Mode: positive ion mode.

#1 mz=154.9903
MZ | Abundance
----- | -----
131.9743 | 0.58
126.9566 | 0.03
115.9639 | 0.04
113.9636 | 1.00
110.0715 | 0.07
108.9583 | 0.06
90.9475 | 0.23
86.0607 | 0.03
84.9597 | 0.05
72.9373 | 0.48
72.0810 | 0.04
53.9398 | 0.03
Reads as inorganic or metal-containing ion. Eluted at 1.7 min.

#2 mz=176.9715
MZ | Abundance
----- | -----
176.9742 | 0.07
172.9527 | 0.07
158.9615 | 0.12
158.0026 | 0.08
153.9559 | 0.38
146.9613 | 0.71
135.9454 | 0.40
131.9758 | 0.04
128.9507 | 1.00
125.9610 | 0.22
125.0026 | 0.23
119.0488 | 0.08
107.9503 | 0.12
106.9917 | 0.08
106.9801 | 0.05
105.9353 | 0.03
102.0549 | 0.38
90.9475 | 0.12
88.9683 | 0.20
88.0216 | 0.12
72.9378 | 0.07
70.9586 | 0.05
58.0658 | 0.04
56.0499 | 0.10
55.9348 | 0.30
Reads as inorganic or metal-containing ion. Eluted at 1.7 min.

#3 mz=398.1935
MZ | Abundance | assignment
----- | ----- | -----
398.1953 | 0.16 | C16H33NO8P+ (precursor)
380.1883 | 0.03 | 
268.1101 | 0.08 | C13H19NO3P+
212.1199 | 0.05 | 
185.0779 | 0.03 | 
184.0734 | 0.91 | C5H15NO4P+
147.0666 | 0.10 | 
129.0557 | 0.04 | 
111.0445 | 0.05 | C6H7O2+
104.1068 | 1.00 | C5H14NO+
101.0605 | 0.04 | 
95.0860 | 0.03 | 
86.0963 | 0.19 | C5H12N+
85.1016 | 0.05 | C6H13+
71.0862 | 0.13 | C5H11+
60.0814 | 0.03 | 
Tentatively the lipid LPC 8:1;O (C16H32NO8P, [M+H]+). Eluted at 1.7 min.

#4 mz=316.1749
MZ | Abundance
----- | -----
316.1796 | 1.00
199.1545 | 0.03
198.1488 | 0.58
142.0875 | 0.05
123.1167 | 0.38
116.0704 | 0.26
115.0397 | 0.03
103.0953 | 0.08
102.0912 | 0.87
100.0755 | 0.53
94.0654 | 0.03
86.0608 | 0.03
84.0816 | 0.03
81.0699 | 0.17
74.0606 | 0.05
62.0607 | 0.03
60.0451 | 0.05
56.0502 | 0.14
Ranked ion formulas (unconfirmed): C15H26NO6+, score 0.74. Assuming C15H26NO6+: assigned ions: 198.1488 C11H20NO2+, 123.1167 C9H15+, 116.0704 C5H10NO2+, 102.0912 C5H12NO+, 100.0755 C5H10NO+, 81.0699 C6H9+, 74.0606 C3H8NO+, 60.0451 C2H6NO+, 56.0502 C3H6N+. Eluted at 1.7 min.

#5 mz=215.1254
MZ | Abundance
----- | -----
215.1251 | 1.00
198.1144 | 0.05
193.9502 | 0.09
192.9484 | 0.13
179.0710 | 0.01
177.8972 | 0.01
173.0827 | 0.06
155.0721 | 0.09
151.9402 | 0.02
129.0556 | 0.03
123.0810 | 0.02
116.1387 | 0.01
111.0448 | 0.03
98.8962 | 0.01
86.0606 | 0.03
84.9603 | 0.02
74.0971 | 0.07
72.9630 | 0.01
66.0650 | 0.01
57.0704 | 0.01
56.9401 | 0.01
Low-mass fragments fit 57.0704 C4H9+. Eluted at 1.7 min.

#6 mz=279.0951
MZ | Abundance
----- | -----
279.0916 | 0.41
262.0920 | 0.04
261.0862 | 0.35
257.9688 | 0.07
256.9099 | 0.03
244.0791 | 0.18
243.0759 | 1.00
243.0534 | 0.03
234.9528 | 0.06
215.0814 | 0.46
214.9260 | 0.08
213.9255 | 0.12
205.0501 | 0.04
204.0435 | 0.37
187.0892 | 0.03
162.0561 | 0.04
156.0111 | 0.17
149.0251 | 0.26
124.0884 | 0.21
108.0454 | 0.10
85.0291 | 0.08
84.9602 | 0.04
Low-mass fragments fit 108.0454 C6H6NO+, 85.0291 C4H5O2+. Eluted at 1.7 min.

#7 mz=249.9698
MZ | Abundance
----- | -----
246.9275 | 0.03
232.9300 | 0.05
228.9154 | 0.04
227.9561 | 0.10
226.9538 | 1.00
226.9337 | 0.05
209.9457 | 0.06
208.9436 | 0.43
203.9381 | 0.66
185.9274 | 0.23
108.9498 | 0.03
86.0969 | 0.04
Reads as inorganic or metal-containing ion. Eluted at 1.7 min.

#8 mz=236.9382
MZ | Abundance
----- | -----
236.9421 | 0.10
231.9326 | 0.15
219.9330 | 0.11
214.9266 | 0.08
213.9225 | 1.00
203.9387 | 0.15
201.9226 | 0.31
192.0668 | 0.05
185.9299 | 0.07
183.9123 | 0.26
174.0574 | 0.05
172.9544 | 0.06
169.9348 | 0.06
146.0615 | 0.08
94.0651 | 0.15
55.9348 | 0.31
Reads as inorganic or metal-containing ion. Eluted at 1.8 min.

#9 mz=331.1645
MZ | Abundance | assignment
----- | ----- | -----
331.1639 | 0.16 | C18H23N2O4+ (precursor)
314.1371 | 0.04 | 
300.1418 | 0.03 | 
299.1380 | 0.15 | C17H19N2O3+ (loss of CH4O)
296.1271 | 0.13 | C18H18NO3+ (loss of H2O + NH3)
283.1154 | 0.04 | 
282.1161 | 0.16 | 
281.1274 | 0.06 | C17H17N2O2+ (loss of CH6O2)
271.1478 | 0.04 | 
268.1370 | 0.03 | 
255.1201 | 0.20 | 
254.1169 | 1.00 | C16H16NO2+ (loss of C2H7NO2)
253.1334 | 0.03 | 
240.1211 | 0.04 | 
240.1006 | 0.04 | 
239.1171 | 0.27 | C15H15N2O+ (loss of C3H8O3)
239.0962 | 0.05 | 
236.1068 | 0.04 | 
226.1273 | 0.03 | 
224.1066 | 0.09 | C15H14NO+
212.1086 | 0.03 | 
Ion C18H23N2O4+, likely [M+H]+ of C18H22N2O4; structure open. Eluted at 1.8 min.

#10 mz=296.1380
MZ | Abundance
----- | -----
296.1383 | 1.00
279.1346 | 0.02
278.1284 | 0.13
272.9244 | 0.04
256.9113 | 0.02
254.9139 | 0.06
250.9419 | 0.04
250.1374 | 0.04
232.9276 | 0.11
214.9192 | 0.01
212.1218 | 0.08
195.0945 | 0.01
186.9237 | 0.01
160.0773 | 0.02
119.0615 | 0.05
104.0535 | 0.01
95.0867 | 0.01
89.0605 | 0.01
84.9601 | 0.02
Losses from the precursor: H2O to 278.1284. Low-mass fragments fit 89.0605 C4H9O2+. Eluted at 1.8 min.

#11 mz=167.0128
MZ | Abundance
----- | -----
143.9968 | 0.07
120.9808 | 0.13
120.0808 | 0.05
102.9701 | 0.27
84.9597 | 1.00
Reads as inorganic or metal-containing ion. Eluted at 1.8 min.

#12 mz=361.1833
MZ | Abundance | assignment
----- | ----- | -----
361.1828 | 1.00 | C13H25N6O6+ (precursor)
353.0590 | 0.11 | 
335.0531 | 0.02 | 
260.2581 | 0.01 | 
226.0508 | 0.01 | 
208.0414 | 0.02 | 
201.8118 | 0.01 | 
176.1201 | 0.01 | 
159.0661 | 0.01 | 
146.1190 | 0.02 | 
130.0664 | 0.01 | 
123.1178 | 0.02 | C9H15+
110.0724 | 0.02 | 
102.0914 | 0.08 | C5H12NO+
86.0968 | 0.04 | C5H12N+
80.9484 | 0.01 | 
74.9169 | 0.01 | 
72.0813 | 0.02 | C4H10N+
70.0658 | 0.01 | C4H8N+
57.0706 | 0.01 | C4H9+
Tentative composition C13H25N6O6+. This spectrum alone may not be enough to confirm it. Eluted at 1.9 min.
Chance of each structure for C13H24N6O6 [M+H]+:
  Arg-Gly-Glu, NC(N)=NCCCC(N)C(=O)NCC(=O)NC(CCC(=O)O)C(=O)O: 0.26
  none of these: 0.74

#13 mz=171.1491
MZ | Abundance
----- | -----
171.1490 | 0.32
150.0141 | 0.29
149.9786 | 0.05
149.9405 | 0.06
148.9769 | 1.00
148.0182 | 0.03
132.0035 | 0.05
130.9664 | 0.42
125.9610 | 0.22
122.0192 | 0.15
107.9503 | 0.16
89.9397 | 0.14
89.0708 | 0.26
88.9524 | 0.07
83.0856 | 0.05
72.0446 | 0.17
Tentative composition C9H19N2O+. Much of the strong signal is not assigned to this ion. Eluted at 1.9 min.

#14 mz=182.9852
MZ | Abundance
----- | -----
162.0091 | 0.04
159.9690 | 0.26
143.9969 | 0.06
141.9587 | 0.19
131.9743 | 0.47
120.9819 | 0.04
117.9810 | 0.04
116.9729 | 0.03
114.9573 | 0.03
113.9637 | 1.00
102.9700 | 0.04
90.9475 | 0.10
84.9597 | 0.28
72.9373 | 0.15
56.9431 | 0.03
Reads as inorganic or metal-containing ion. Eluted at 1.9 min.

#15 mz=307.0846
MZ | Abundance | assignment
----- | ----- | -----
307.0847 | 1.00 | C13H15N4O3S+ (precursor)
280.9993 | 0.07 | 
262.9890 | 0.07 | 
244.9786 | 0.01 | 
242.1107 | 0.02 | 
241.1079 | 0.15 | C13H13N4O+ (loss of H2O2S)
217.0382 | 0.02 | C6H9N4O3S+ (loss of C7H6)
206.0385 | 0.01 | 
205.0464 | 0.03 | 
204.0437 | 0.40 | C6H10N3O3S+
199.0279 | 0.10 | C6H7N4O2S+
186.0328 | 0.01 | 
185.0093 | 0.03 | 
184.0062 | 0.23 | C7H6NO3S+ from *S(=O)(=O)c1ccc(NC=O)cc1
181.0172 | 0.05 | C6H5N4OS+
148.0505 | 0.09 | C7H6N3O+
138.0551 | 0.03 | C7H8NO2+
136.0394 | 0.10 | C7H6NO2+
125.0904 | 0.02 | 
124.0870 | 0.33 | C6H10N3+ from *Nc1nc(C)cc(C)n1
123.0790 | 0.11 | C6H9N3+•
122.0713 | 0.03 | C6H8N3+ from *Nc1nc(C)cc(C)n1
120.0443 | 0.07 | C7H6NO+ from *c1ccc(NC=O)cc1
108.0444 | 0.02 | C6H6NO+
93.0334 | 0.05 | C6H5O+
65.0388 | 0.03 | C5H5+
Likely Cc1cc(C)nc(NS(=O)(=O)c2ccc(NC=O)cc2)n1 (C13H14N4O3S, [M+H]+). Likely class: Benzene and substituted derivatives. Eluted at 1.9 min.
Chance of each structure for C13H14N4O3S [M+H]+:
  Cc1cc(C)nc(NS(=O)(=O)c2ccc(NC=O)cc2)n1: 0.72
  none of these: 0.28

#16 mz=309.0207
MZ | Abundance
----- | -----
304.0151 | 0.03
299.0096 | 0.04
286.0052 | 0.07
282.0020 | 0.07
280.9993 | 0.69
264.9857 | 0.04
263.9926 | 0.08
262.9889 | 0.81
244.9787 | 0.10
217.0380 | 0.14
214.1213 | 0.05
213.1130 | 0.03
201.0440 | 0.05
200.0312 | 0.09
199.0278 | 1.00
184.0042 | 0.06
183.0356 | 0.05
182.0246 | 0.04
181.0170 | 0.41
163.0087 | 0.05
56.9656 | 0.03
Reads as calcium adduct ion (CaC11H13N2O4S+). Eluted at 1.9 min.

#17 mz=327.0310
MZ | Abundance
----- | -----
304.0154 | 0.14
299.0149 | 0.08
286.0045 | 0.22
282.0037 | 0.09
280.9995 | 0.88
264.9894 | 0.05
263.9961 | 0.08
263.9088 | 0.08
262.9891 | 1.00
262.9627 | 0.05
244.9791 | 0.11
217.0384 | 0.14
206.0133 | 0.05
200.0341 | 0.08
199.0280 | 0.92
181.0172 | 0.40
Unassigned. Eluted at 1.9 min.

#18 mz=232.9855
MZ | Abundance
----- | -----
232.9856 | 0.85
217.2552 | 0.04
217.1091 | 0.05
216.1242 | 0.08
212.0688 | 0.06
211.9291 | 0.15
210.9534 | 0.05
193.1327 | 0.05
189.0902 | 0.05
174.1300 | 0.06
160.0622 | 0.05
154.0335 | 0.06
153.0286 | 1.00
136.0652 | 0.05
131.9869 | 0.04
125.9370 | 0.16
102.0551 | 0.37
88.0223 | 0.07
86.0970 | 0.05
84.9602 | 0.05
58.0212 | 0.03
Losses from the precursor: SO3 to 153.0286. Eluted at 1.9 min.

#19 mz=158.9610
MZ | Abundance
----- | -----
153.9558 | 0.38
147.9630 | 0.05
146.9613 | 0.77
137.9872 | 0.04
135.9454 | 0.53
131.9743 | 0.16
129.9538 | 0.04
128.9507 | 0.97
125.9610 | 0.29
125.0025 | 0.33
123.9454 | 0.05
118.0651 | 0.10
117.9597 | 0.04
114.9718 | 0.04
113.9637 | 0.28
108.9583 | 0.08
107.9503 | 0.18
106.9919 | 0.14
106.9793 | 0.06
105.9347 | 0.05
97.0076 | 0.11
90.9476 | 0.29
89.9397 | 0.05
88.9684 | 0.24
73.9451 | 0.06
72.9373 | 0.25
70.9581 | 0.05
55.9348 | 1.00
Reads as inorganic or metal-containing ion. Eluted at 1.9 min.

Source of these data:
Sample origin: Homo sapiens
Mass spectrometer: Q Exactive
Preparation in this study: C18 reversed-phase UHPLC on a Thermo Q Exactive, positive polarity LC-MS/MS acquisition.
Material: blood plasma
Method: C18 RP-UHPLC, positive mode, Q Exactive
Title: ONR HumanStudy
